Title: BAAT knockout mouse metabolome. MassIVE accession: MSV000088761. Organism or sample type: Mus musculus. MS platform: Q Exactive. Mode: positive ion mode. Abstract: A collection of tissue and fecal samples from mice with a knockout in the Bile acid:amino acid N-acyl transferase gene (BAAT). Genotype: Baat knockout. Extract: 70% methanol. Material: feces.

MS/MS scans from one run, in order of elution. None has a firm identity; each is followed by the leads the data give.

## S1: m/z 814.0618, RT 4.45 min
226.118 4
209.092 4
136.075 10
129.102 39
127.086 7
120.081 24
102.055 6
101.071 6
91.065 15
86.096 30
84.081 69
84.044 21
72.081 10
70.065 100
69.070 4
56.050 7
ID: Low-mass fragments fit 127.086 C6H11N2O+, 102.055 C4H8NO2+, 101.071 C4H9N2O+, 86.096 C5H12N+, 84.081 C5H10N+, 84.044 C4H6NO+, 72.081 C4H10N+, 70.065 C4H8N+, 56.050 C3H6N+. Formula: undetermined. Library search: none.

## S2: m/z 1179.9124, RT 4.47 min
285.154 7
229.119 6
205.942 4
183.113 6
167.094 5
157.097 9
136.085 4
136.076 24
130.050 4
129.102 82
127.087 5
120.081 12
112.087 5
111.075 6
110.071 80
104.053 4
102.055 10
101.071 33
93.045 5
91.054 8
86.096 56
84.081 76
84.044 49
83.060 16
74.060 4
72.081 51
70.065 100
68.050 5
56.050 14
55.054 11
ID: Low-mass fragments fit 157.097 C7H13N2O2+, 127.087 C6H11N2O+, 112.087 C5H10N3+, 110.071 C5H8N3+, 102.055 C4H8NO2+, 101.071 C4H9N2O+, 93.045 C5H5N2+, 91.054 C7H7+, 86.096 C5H12N+, 84.081 C5H10N+, 84.044 C4H6NO+, 83.060 C4H7N2+, 72.081 C4H10N+, 70.065 C4H8N+, 56.050 C3H6N+, 55.054 C4H7+. Formula: undetermined. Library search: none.

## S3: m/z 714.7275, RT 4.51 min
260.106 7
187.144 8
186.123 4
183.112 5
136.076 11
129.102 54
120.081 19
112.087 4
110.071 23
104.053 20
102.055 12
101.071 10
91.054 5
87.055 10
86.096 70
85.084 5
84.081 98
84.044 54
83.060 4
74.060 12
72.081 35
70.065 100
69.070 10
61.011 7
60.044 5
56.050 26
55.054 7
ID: Low-mass fragments fit 110.071 C5H8N3+, 102.055 C4H8NO2+, 101.071 C4H9N2O+, 91.054 C7H7+, 87.055 C3H7N2O+, 86.096 C5H12N+, 84.081 C5H10N+, 84.044 C4H6NO+, 74.060 C3H8NO+, 72.081 C4H10N+, 70.065 C4H8N+, 69.070 C5H9+, 60.044 C2H6NO+, 56.050 C3H6N+, 55.054 C4H7+. Formula: undetermined. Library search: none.

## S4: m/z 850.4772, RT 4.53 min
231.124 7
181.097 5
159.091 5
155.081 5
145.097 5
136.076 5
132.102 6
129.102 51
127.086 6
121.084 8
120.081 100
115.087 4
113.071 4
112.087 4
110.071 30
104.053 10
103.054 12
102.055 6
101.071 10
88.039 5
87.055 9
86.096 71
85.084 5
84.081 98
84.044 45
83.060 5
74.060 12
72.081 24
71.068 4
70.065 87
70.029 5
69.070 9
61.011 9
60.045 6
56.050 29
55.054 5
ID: Low-mass fragments fit 159.091 C10H11N2+, 132.102 C6H14NO2+, 127.086 C6H11N2O+, 110.071 C5H8N3+, 103.054 C8H7+, 102.055 C4H8NO2+, 101.071 C4H9N2O+, 88.039 C3H6NO2+, 87.055 C3H7N2O+, 86.096 C5H12N+, 84.081 C5H10N+, 84.044 C4H6NO+, 83.060 C4H7N2+, 74.060 C3H8NO+, 72.081 C4H10N+, 70.065 C4H8N+, 70.029 C3H4NO+, 69.070 C5H9+, 60.045 C2H6NO+, 56.050 C3H6N+, 55.054 C4H7+. Formula: undetermined. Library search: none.

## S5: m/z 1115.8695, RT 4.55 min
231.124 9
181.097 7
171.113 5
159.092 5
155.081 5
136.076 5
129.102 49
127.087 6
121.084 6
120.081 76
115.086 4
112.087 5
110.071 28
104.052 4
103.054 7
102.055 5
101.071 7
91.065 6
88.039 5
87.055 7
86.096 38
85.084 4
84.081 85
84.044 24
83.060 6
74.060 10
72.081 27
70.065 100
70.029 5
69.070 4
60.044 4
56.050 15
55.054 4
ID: Low-mass fragments fit 171.113 C8H15N2O2+, 155.081 C7H11N2O2+, 127.087 C6H11N2O+, 112.087 C5H10N3+, 110.071 C5H8N3+, 103.054 C8H7+, 102.055 C4H8NO2+, 101.071 C4H9N2O+, 88.039 C3H6NO2+, 87.055 C3H7N2O+, 86.096 C5H12N+, 84.081 C5H10N+, 84.044 C4H6NO+, 83.060 C4H7N2+, 74.060 C3H8NO+, 72.081 C4H10N+, 70.065 C4H8N+, 70.029 C3H4NO+, 56.050 C3H6N+. Formula: undetermined. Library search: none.

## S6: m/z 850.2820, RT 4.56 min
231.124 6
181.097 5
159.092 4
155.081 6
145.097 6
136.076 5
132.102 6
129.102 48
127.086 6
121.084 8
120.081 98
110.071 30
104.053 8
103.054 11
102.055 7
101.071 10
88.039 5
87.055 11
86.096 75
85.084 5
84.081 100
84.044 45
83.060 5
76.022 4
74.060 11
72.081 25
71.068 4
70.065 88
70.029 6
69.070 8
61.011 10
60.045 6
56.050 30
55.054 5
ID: Low-mass fragments fit 155.081 C7H11N2O2+, 145.097 C6H13N2O2+, 132.102 C6H14NO2+, 127.086 C6H11N2O+, 110.071 C5H8N3+, 103.054 C8H7+, 102.055 C4H8NO2+, 101.071 C4H9N2O+, 88.039 C3H6NO2+, 87.055 C3H7N2O+, 86.096 C5H12N+, 84.081 C5H10N+, 84.044 C4H6NO+, 74.060 C3H8NO+, 72.081 C4H10N+, 70.065 C4H8N+, 70.029 C3H4NO+, 69.070 C5H9+, 60.045 C2H6NO+, 56.050 C3H6N+, 55.054 C4H7+. Formula: undetermined. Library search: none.

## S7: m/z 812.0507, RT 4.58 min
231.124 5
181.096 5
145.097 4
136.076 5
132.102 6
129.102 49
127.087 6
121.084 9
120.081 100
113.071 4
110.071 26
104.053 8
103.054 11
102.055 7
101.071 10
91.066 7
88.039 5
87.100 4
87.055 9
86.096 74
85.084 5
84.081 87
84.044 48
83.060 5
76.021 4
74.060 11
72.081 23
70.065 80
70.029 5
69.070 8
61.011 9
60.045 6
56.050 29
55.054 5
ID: Low-mass fragments fit 132.102 C6H14NO2+, 127.087 C6H11N2O+, 110.071 C5H8N3+, 103.054 C8H7+, 102.055 C4H8NO2+, 101.071 C4H9N2O+, 87.055 C3H7N2O+, 86.096 C5H12N+, 84.081 C5H10N+, 84.044 C4H6NO+, 74.060 C3H8NO+, 72.081 C4H10N+, 70.065 C4H8N+, 69.070 C5H9+, 60.045 C2H6NO+, 56.050 C3H6N+, 55.054 C4H7+. Formula: undetermined. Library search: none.

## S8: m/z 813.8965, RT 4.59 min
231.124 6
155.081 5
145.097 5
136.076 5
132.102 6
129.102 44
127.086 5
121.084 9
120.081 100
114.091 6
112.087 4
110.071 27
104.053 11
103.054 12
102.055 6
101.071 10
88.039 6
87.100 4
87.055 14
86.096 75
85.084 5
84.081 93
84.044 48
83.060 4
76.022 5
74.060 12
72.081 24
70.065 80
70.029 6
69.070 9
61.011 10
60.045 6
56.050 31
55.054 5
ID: Low-mass fragments fit 145.097 C6H13N2O2+, 132.102 C6H14NO2+, 114.091 C6H12NO+, 110.071 C5H8N3+, 103.054 C8H7+, 102.055 C4H8NO2+, 101.071 C4H9N2O+, 88.039 C3H6NO2+, 87.055 C3H7N2O+, 86.096 C5H12N+, 84.081 C5H10N+, 84.044 C4H6NO+, 74.060 C3H8NO+, 72.081 C4H10N+, 70.065 C4H8N+, 70.029 C3H4NO+, 69.070 C5H9+, 60.045 C2H6NO+, 56.050 C3H6N+. Formula: undetermined. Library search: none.
